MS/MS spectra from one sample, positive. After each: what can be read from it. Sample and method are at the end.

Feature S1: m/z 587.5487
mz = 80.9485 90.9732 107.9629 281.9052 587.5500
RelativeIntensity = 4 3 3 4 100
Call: Reads as inorganic or metal-containing ion. A better scan would help confirm this. Estimated probability 0.68. Retention time: 645 s.

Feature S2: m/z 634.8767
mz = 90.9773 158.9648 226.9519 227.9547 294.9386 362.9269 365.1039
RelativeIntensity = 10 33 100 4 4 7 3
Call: Reads as inorganic or metal-containing ion. Estimated probability 0.80. Retention time: 735 s.

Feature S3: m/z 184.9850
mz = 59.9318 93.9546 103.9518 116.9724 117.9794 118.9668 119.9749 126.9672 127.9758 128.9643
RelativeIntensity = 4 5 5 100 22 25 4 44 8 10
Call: Reads as inorganic or metal-containing ion. Estimated probability 0.80. Retention time: 668 s.

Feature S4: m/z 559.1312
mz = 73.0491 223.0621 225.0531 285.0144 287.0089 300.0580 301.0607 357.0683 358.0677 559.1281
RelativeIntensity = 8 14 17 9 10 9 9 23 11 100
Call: Reads as siloxane background ion. A better scan would help confirm this. Estimated probability 0.93. Retention time: 532 s.

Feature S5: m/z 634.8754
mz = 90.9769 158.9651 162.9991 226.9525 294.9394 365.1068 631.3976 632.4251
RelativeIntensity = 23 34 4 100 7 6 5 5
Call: Reads as inorganic or metal-containing ion. Estimated probability 0.80. Retention time: 701 s.

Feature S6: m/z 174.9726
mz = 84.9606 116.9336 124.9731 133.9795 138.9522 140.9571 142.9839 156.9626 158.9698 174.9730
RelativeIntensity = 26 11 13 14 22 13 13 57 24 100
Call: Reads as inorganic or metal-containing ion. Estimated probability 0.80. Retention time: 107 s.

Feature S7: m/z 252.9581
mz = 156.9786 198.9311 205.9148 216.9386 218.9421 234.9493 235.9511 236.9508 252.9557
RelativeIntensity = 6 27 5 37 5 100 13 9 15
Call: Reads as inorganic or metal-containing ion. Estimated probability 0.80. Retention time: 131 s.

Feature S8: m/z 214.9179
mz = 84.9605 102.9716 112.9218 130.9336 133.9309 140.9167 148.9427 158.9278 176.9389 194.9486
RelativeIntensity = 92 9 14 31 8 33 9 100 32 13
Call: Reads as inorganic or metal-containing ion. Estimated probability 0.80. Retention time: 745 s.

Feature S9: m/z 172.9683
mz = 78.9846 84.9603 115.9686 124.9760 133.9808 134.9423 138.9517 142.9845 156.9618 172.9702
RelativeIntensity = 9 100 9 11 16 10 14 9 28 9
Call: Reads as inorganic or metal-containing ion. Estimated probability 0.80. Retention time: 133 s.

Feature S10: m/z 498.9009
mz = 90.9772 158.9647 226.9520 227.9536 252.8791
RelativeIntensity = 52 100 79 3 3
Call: Likely salt cluster ion: C7H3O10F6Na6+. Estimated probability 0.96. Retention time: 736 s.

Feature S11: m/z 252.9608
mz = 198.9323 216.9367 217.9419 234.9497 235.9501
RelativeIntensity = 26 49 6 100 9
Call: Reads as inorganic or metal-containing ion. Estimated probability 0.80. Retention time: 55 s.

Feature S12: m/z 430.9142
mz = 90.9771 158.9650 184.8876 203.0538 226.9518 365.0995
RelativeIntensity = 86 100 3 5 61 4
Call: Likely salt cluster ion: C6H6O12Na7+. Estimated probability 0.84. Retention time: 736 s.

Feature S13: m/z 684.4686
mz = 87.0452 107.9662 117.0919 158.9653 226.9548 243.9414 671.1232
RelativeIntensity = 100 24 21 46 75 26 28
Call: No formula scored well. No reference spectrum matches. Retention time: 718 s.

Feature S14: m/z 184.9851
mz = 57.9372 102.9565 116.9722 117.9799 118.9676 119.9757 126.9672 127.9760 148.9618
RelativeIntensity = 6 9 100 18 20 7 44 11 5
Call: Reads as inorganic or metal-containing ion. Estimated probability 0.80. Retention time: 638 s.

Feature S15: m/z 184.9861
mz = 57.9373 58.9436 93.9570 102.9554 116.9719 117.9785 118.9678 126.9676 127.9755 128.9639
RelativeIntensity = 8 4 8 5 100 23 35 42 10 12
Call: Reads as inorganic or metal-containing ion. Estimated probability 0.80. Retention time: 702 s.

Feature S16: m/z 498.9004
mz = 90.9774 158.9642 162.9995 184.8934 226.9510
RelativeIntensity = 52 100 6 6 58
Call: Likely salt cluster ion: C7H3O10F6Na6+. Estimated probability 0.96. Retention time: 709 s.

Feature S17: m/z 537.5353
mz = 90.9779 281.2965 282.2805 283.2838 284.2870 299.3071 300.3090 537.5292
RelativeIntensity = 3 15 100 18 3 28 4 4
ann = - [C18H37N2+] [C18H36NO+] - - [C18H39N2O+] - -
Call: Tentatively N-[2-(hexadecanoylamino)ethyl]hexadecanamide, CCCCCCCCCCCCCCCC(=O)NCCNC(=O)CCCCCCCCCCCCCCC or a related isomer (C34H68N2O2, [M+H]+). Estimated probability 0.68. Retention time: 715 s.
Ranked candidates for C34H68N2O2 [M+H]+: N-[2-(hexadecanoylamino)ethyl]hexadecanamide, CCCCCCCCCCCCCCCC(=O)NCCNC(=O)CCCCCCCCCCCCCCC: 68%; something else: 32%

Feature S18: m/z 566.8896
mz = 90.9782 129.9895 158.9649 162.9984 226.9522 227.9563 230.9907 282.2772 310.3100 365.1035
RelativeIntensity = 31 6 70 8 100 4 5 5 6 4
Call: Reads as inorganic or metal-containing ion. Estimated probability 0.80. Retention time: 719 s.

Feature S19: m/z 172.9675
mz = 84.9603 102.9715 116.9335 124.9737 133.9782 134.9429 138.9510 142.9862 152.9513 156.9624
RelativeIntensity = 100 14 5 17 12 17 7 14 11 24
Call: Reads as inorganic or metal-containing ion. Estimated probability 0.80. Retention time: 6 s.

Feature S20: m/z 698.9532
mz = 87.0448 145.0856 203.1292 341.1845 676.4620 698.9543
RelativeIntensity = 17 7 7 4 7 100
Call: Reads as siloxane background ion. A better scan would help confirm this. Estimated probability 0.93. Retention time: 589 s.

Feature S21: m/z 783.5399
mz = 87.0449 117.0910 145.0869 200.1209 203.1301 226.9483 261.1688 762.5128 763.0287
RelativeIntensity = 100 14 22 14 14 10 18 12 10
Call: No formula scored well. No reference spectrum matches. Retention time: 616 s.

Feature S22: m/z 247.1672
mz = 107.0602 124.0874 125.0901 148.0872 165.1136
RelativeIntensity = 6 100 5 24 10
ann = [C6H7N2+] [C6H10N3+] - [C8H10N3+ (loss of C4H9N3)] [C8H13N4+ (loss of C4H6N2)]
Call: Tentative composition C12H19N6+. Estimated probability 0.74. Retention time: 737 s.

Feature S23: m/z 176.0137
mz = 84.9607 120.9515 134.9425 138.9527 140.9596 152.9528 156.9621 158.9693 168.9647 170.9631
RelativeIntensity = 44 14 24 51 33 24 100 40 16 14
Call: Reads as inorganic or metal-containing ion. Estimated probability 0.80. Retention time: 150 s.

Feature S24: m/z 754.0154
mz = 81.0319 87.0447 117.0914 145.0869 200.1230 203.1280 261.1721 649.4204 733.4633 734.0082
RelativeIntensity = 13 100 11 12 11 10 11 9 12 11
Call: Neutral losses: HF to 734.0082. No formula scored well. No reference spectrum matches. Retention time: 606 s.

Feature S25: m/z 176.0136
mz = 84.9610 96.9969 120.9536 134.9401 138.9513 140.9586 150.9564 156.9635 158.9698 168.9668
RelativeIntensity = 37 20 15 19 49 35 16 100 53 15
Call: Reads as inorganic or metal-containing ion. Estimated probability 0.80. Retention time: 127 s.

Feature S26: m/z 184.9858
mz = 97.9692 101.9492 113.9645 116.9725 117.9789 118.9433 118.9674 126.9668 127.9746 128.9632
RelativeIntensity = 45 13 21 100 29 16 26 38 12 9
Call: Reads as inorganic or metal-containing ion. Estimated probability 0.80. Retention time: 743 s.

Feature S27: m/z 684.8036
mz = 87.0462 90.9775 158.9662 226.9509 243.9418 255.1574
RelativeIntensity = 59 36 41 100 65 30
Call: Reads as inorganic or metal-containing ion. Estimated probability 0.80. Retention time: 719 s.

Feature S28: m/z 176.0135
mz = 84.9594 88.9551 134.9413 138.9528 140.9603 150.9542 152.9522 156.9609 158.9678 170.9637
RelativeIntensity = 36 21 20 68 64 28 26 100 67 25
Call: Reads as inorganic or metal-containing ion. Estimated probability 0.80. Retention time: 11 s.

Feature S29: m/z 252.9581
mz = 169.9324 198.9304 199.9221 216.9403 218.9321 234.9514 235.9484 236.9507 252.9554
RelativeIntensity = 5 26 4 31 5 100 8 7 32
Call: Reads as inorganic or metal-containing ion. Estimated probability 0.80. Retention time: 20 s.

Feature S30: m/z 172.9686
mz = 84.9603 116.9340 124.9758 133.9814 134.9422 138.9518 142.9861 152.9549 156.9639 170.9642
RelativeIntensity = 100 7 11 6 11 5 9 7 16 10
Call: Reads as inorganic or metal-containing ion. Estimated probability 0.80. Retention time: 38 s.

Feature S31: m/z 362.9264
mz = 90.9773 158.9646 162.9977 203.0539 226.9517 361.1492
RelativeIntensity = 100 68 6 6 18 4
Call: Reads as inorganic or metal-containing ion. Estimated probability 0.80. Retention time: 709 s.

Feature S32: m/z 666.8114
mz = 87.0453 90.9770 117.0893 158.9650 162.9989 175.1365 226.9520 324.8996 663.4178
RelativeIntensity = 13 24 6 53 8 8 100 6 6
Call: Reads as inorganic or metal-containing ion. Estimated probability 0.80. Retention time: 700 s.

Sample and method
Instrument: maXis
Study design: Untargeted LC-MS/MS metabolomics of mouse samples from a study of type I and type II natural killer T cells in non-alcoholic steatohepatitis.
Run type: blank
Method: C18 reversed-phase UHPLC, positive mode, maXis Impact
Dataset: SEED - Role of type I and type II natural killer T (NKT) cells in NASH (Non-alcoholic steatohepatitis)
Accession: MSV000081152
